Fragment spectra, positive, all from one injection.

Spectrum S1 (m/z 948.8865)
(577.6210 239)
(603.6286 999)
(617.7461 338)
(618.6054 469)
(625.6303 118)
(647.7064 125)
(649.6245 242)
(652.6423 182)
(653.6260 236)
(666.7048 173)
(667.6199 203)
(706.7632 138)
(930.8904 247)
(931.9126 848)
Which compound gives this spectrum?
Composition C60H118NO6+; not identified further. tR 70.7 min.

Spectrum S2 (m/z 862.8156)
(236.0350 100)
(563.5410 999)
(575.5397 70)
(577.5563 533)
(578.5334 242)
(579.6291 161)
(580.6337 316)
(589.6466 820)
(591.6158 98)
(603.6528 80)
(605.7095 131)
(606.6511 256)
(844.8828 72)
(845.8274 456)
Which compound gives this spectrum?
Ion formula probably C55H108NO5+. This scan alone may not settle the call. tR 70.8 min.

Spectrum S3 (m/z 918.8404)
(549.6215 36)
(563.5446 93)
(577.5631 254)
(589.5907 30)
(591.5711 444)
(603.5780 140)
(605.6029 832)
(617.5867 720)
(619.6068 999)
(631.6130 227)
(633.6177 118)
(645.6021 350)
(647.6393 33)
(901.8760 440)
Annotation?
Composition C58H112NO6+; not identified further. tR 70.8 min.

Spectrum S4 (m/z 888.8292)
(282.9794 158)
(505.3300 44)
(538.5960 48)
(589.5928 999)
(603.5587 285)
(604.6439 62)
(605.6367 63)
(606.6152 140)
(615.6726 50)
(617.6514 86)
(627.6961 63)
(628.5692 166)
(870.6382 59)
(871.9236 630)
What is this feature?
Ion formula probably C57H110NO5+. This scan alone may not settle the call. tR 70.8 min.

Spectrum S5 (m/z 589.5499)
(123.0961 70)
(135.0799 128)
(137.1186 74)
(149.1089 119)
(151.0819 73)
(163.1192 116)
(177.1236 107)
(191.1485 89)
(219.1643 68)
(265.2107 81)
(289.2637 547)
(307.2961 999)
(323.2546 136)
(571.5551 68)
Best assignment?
Assigned ions: 323.2546 C20H35O3+, 307.2961 C21H39O+, 135.0799 C9H11O+. Ion formula probably C39H73O3+. Confidence 0.72. tR 70.9 min.

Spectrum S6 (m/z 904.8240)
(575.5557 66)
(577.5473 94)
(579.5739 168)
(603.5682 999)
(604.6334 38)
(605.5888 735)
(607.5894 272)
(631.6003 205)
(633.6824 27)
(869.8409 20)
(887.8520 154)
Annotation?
Ion formula probably C57H110NO6+. This scan alone may not settle the call. tR 70.9 min.

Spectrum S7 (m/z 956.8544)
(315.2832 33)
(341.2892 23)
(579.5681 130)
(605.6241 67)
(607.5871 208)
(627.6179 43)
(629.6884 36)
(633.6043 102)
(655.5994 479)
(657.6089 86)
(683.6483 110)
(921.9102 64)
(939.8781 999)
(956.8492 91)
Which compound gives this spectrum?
Ion formula probably C61H114NO6+. This scan alone may not settle the call. tR 71.0 min.

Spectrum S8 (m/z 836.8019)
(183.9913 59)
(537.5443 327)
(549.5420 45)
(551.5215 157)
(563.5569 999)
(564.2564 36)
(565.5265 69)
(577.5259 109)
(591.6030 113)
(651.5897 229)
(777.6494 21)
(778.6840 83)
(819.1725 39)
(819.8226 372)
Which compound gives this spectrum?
Ion formula probably C53H106NO5+. This scan alone may not settle the call. tR 71.1 min.

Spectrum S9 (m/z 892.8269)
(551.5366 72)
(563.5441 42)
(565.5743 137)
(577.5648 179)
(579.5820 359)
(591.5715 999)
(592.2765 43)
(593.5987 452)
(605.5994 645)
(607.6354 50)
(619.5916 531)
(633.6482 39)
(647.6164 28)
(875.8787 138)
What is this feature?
Fragments: 607.6354 C41H83O2+, 551.5366 C36H71O3+. Ion formula probably C56H110NO6+. tR 71.1 min.

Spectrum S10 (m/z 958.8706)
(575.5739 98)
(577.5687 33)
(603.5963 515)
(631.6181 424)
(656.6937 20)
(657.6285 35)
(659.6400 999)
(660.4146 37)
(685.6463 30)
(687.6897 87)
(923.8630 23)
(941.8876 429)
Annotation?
Composition C61H116NO6+; not identified further. This scan alone may not settle the call. tR 71.1 min.

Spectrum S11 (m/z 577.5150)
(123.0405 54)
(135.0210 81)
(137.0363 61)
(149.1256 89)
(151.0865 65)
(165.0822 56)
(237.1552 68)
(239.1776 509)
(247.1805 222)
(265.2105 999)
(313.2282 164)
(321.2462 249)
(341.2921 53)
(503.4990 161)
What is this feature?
Ion formula probably C37H69O4+. This scan alone may not settle the call. tR 71.1 min.

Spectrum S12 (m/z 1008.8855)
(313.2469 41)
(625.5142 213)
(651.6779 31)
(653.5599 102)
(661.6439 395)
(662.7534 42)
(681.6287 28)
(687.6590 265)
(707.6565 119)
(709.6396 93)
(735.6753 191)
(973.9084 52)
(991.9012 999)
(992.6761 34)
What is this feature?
Ion formula probably C65H118NO6+. tR 71.2 min.

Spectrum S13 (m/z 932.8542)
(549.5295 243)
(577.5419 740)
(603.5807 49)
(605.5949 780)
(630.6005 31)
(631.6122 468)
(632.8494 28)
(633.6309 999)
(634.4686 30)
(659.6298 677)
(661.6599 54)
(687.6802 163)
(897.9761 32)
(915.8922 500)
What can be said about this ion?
Composition C59H114NO6+; not identified further. This scan alone may not settle the call. tR 71.2 min.

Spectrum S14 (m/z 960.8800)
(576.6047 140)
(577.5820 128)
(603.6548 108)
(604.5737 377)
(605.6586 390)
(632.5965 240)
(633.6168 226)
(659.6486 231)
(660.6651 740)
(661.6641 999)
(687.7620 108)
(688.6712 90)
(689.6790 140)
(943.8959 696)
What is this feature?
Ion formula probably C61H116NO6+. What was isolated is the M+2 isotope of that ion. tR 71.3 min.

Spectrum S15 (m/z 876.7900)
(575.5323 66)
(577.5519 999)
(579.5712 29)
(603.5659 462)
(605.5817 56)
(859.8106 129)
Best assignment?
Ion formula probably C55H106NO6+. tR 71.3 min.

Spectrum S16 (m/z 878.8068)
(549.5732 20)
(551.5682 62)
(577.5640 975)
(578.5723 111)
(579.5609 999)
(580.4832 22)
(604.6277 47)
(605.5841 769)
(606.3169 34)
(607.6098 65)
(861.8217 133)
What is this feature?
Composition C55H108NO6+; not identified further. This scan alone may not settle the call. tR 71.4 min.

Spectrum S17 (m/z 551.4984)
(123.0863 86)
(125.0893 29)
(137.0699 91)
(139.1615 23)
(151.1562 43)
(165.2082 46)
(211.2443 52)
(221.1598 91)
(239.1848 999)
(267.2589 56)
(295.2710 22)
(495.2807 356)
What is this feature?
Composition C35H67O4+; not identified further. This scan alone may not settle the call. tR 71.4 min.

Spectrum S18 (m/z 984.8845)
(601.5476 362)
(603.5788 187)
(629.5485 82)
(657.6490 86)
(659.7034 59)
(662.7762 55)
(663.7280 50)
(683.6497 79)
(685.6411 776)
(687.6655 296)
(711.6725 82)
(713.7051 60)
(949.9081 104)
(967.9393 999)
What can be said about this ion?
Ion formula probably C63H118NO6+. This scan alone may not settle the call. tR 71.4 min.

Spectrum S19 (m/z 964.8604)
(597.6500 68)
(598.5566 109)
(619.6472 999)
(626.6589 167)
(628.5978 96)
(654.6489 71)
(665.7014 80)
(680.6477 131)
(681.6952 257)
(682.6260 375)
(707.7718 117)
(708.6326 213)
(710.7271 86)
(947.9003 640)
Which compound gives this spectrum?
Ion formula probably C63H114NO5+. Another ion of the same compound would help confirm this. tR 71.5 min.

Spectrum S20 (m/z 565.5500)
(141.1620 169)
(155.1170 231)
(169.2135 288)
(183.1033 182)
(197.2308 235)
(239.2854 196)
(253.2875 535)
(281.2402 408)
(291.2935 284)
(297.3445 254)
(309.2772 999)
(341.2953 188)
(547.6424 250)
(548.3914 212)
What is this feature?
Peaks explained: 309.2772 C20H37O2+, 253.2875 C18H37+, 141.1620 C10H21+. Ion formula probably C37H73O3+. tR 71.8 min.

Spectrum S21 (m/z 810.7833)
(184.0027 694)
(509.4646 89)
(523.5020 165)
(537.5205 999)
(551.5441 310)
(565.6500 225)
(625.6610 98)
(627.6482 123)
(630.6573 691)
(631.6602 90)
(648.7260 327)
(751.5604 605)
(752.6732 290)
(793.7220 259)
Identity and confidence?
Ion formula probably C51H104NO5+. tR 71.8 min.

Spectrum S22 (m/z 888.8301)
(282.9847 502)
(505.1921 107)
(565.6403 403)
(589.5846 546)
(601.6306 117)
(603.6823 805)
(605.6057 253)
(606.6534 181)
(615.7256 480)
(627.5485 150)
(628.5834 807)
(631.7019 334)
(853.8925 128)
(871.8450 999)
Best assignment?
Ion formula probably C57H110NO5+. tR 71.9 min.

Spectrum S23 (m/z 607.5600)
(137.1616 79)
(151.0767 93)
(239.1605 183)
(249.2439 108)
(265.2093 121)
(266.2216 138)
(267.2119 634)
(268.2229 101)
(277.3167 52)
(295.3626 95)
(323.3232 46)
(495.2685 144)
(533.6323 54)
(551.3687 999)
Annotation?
Composition C39H75O4+; not identified further. This scan alone may not settle the call. tR 71.9 min.

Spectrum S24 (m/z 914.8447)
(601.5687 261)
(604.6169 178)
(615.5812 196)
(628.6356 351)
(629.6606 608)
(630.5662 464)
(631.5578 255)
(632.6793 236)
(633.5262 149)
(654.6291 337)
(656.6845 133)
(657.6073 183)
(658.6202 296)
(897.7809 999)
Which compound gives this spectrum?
Ion formula probably C59H112NO5+. Another ion of the same compound would help confirm this. tR 72.0 min.

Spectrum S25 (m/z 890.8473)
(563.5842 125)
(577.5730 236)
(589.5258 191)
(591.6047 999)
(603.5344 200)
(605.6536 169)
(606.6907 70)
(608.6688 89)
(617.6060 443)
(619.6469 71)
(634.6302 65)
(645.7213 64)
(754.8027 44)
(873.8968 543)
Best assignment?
Ion formula probably C57H112NO5+. This scan alone may not settle the call. tR 72.0 min.

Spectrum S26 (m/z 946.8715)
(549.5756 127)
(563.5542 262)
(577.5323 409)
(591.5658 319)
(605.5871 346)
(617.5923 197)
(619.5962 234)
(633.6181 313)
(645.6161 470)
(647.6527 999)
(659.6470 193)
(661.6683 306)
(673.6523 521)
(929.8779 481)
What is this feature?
Peaks explained: 619.5962 C41H79O3+, 591.5658 C39H75O3+. Ion formula probably C60H116NO6+. tR 72.0 min.

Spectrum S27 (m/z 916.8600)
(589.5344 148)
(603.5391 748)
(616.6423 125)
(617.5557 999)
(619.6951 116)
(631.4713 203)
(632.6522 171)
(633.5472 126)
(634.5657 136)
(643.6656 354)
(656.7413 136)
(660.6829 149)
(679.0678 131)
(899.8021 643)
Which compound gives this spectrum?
Ion formula probably C59H114NO5+. tR 72.1 min.

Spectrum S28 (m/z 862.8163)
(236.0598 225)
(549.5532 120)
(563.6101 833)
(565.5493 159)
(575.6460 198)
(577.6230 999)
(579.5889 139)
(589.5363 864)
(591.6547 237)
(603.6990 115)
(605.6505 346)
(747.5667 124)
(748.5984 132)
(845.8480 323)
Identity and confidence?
Ion formula probably C55H108NO5+. This scan alone may not settle the call. tR 72.1 min.

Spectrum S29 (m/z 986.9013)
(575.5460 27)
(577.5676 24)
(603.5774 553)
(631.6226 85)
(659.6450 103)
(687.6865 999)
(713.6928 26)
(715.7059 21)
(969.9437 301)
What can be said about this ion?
Ion formula probably C63H120NO6+. tR 72.2 min.

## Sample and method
Source: Homo sapiens
Mass spectrometer: LTQ Orbitrap Velos
Preparation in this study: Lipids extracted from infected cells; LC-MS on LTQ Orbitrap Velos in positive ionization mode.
Treatment: icSARS-CoV delta ORF6 mutant infection
Dose: MOI 5
Time: 24 h post-infection
Material: cells
Strain: 2B4
Method: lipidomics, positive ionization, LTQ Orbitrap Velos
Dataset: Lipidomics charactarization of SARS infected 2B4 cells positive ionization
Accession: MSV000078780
